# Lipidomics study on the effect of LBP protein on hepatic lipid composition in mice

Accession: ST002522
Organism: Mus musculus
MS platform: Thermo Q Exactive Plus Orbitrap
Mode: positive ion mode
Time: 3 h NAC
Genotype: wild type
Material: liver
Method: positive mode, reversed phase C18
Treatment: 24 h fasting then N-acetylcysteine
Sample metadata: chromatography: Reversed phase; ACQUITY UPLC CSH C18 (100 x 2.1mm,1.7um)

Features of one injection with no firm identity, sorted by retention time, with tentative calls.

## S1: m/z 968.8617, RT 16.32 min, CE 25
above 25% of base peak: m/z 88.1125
Tentative composition C62H114NO6+. Likely class: Glycerolipids. Estimated probability 0.83.

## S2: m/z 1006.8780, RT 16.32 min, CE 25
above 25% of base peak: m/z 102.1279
Tentative composition C65H116NO6+. Estimated probability 0.79.

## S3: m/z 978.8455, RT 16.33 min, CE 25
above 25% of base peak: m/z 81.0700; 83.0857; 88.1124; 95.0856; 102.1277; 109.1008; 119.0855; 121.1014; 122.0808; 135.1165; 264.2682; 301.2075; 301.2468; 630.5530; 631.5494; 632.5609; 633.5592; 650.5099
Tentative composition C61H113NNaO6+. This ion alone may not settle the call. Estimated probability 0.86.
Fragment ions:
  81.0700 C6H9+
  83.0857 C6H11+
  88.1124 C5H14N+
  95.0856 C7H11+
  102.1277 C6H16N+
  109.1008 C8H13+
  119.0855 C9H11+
  121.1014 C9H13+
  122.0808 C4H12NO3+
  135.1165 C10H15+
  264.2682 C18H34N+
  633.5592 C42H74NaO2+

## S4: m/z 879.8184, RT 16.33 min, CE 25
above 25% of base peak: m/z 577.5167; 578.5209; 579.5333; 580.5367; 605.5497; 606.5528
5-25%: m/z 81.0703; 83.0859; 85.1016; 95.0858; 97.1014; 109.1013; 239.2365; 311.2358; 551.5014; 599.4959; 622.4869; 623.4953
Tentative composition C55H108NO6+. What was isolated is the M+1 isotope of that ion.

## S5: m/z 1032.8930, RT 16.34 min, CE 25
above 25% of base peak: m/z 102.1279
Tentative composition C67H118NO6+. Likely class: Glycerolipids. Estimated probability 0.81.

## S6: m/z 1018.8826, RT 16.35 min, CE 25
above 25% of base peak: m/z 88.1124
Tentative composition C66H116NO6+. Likely class: Glycerolipids. Estimated probability 0.83.

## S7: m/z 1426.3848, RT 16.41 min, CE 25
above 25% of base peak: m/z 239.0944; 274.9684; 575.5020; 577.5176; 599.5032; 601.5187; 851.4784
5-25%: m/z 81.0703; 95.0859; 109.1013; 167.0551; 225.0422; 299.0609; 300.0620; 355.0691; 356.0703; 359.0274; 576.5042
By mass alone: 109.1013 C8H13+, 95.0859 C7H11+, 81.0703 C6H9+.

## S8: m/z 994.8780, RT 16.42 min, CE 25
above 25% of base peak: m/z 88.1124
Tentative composition C64H116NO6+. This scan alone may not settle the call. Estimated probability 0.71.

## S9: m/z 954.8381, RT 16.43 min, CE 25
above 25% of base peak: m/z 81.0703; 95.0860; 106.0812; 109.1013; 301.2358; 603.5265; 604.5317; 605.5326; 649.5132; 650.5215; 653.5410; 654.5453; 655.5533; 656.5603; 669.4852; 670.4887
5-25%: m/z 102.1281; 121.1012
By mass alone: 121.1012 C9H13+, 109.1013 C8H13+, 102.1281 C6H16N+, 95.0860 C7H11+, 81.0703 C6H9+.

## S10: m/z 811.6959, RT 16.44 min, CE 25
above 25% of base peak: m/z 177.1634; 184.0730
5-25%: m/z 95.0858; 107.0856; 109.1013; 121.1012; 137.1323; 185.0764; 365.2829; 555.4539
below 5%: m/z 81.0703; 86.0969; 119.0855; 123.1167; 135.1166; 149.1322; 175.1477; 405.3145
By mass alone: 137.1323 C10H17+, 121.1012 C9H13+, 109.1013 C8H13+, 107.0856 C8H11+, 95.0858 C7H11+.

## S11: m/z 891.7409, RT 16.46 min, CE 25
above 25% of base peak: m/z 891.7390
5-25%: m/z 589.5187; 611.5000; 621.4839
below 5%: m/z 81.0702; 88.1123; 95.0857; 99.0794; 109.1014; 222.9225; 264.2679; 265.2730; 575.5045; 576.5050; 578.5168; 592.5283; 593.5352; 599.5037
Likely formula C56H100O6 ([M+Na]+, ion C56H100NaO6+). Likely class: Glycerolipids. Estimated probability 0.95.
Fragment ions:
  81.0702 C6H9+
  95.0857 C7H11+
  109.1014 C8H13+
  611.5000 C38H68NaO4+
  621.4839 C39H66NaO4+
  891.7390 C56H100NaO6+ (precursor)

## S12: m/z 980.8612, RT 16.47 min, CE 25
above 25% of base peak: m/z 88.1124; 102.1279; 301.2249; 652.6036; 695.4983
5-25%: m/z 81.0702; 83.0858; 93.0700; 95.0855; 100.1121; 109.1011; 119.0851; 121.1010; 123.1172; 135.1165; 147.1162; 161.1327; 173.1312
Tentative composition C63H114NO6+. Likely class: Glycerolipids. Estimated probability 0.87.
Fragment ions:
  81.0702 C6H9+
  83.0858 C6H11+
  93.0700 C7H9+
  95.0855 C7H11+
  109.1011 C8H13+
  119.0851 C9H11+
  121.1010 C9H13+
  123.1172 C9H15+
  135.1165 C10H15+
  147.1162 C11H15+
  161.1327 C12H17+
  652.6036 C44H78NO2+

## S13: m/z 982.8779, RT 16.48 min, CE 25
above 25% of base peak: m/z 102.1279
Tentative composition C63H116NO6+. This scan alone may not settle the call. Estimated probability 0.88.

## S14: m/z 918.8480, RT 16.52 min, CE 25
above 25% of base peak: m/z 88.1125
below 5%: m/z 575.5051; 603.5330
Tentative composition C58H112NO6+. Estimated probability 0.75.

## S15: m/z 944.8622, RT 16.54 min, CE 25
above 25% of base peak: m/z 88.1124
Tentative composition C60H114NO6+. Estimated probability 0.82.

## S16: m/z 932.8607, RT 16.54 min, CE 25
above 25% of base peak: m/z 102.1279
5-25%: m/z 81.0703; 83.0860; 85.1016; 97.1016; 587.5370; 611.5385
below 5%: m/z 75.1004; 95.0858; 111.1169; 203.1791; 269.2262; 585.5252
Tentative composition C59H114NO6+. Estimated probability 0.76.
Fragment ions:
  81.0703 C6H9+
  83.0860 C6H11+
  85.1016 C6H13+
  95.0858 C7H11+
  97.1016 C7H13+
  203.1791 C15H23+

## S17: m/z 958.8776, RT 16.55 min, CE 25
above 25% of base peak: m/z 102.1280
Tentative composition C61H116NO6+. Estimated probability 0.83.

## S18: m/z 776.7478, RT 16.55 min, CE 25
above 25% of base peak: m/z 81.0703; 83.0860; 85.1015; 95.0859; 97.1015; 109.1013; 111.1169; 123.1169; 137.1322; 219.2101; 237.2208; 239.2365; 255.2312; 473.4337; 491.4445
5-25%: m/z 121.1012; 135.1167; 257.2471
Likely formula C50H94O4 ([M+NH4]+, ion C50H98NO4+). Estimated probability 0.71.
Fragment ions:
  81.0703 C6H9+
  83.0860 C6H11+
  85.1015 C6H13+
  95.0859 C7H11+
  97.1015 C7H13+
  109.1013 C8H13+
  111.1169 C8H15+
  121.1012 C9H13+
  123.1169 C9H15+
  135.1167 C10H15+
  137.1322 C10H17+
  219.2101 C16H27+
  237.2208 C16H29O+
  239.2365 C16H31O+
  255.2312 C16H31O2+
  257.2471 C16H33O2+
  491.4445 C32H59O3+

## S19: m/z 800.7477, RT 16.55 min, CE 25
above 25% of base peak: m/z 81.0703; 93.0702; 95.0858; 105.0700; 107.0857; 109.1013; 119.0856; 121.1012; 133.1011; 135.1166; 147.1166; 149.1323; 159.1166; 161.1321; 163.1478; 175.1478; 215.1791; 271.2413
By mass alone: 163.1478 C12H19+, 161.1321 C12H17+, 159.1166 C12H15+, 149.1323 C11H17+, 147.1166 C11H15+, 135.1166 C10H15+, 133.1011 C10H13+, 121.1012 C9H13+, 119.0856 C9H11+, 109.1013 C8H13+, 107.0857 C8H11+, 105.0700 C8H9+, 95.0858 C7H11+, 93.0702 C7H9+, 81.0703 C6H9+.

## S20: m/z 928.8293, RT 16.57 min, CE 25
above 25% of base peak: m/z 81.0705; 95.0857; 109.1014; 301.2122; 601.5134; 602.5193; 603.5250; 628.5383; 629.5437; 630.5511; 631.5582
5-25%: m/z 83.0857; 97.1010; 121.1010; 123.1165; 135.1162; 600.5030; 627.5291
The ion is C59H110NO6+.

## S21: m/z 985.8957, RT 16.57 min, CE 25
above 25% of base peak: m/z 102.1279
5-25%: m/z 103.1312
Tentative composition C63H118NO6+. What was isolated is the M+1 isotope of that ion. Estimated probability 0.84.

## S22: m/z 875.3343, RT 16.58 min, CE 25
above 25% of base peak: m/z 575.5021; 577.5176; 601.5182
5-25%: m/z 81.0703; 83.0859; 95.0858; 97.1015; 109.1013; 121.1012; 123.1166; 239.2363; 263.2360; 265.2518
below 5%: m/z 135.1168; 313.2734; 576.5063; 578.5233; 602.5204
By mass alone: 123.1166 C9H15+, 121.1012 C9H13+, 109.1013 C8H13+, 97.1015 C7H13+, 95.0858 C7H11+, 83.0859 C6H11+, 81.0703 C6H9+. The spectrum may be mixed.

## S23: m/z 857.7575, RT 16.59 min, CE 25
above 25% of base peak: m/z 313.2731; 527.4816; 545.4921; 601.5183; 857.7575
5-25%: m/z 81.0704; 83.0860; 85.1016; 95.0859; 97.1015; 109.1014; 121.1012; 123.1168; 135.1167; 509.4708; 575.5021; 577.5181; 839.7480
Likely formula C55H100O6 ([M+H]+, ion C55H101O6+). Estimated probability 0.78.
Fragment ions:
  81.0704 C6H9+
  83.0860 C6H11+
  85.1016 C6H13+
  95.0859 C7H11+
  97.1015 C7H13+
  109.1014 C8H13+
  121.1012 C9H13+
  123.1168 C9H15+
  135.1167 C10H15+
  313.2731 C19H37O3+
  509.4708 C36H61O+
  527.4816 C36H63O2+
  545.4921 C36H65O3+
  575.5021 C37H67O4+
  577.5181 C37H69O4+
  601.5183 C39H69O4+
  839.7480 C55H99O5+ (loss of H2O)
  857.7575 C55H101O6+ (precursor)

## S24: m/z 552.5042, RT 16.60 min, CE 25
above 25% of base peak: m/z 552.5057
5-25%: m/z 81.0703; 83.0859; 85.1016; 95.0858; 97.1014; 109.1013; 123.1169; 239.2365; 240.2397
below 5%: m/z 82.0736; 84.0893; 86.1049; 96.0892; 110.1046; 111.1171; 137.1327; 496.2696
Tentative composition C35H67O4+.

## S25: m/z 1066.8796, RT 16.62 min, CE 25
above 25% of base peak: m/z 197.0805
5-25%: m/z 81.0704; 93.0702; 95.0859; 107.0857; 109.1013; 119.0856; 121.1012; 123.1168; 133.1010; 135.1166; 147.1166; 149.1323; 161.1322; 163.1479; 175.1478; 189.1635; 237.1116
By mass alone: 163.1479 C12H19+, 161.1322 C12H17+, 149.1323 C11H17+, 147.1166 C11H15+, 135.1166 C10H15+, 133.1010 C10H13+, 123.1168 C9H15+, 121.1012 C9H13+, 119.0856 C9H11+, 109.1013 C8H13+, 107.0857 C8H11+, 95.0859 C7H11+, 93.0702 C7H9+, 81.0704 C6H9+.
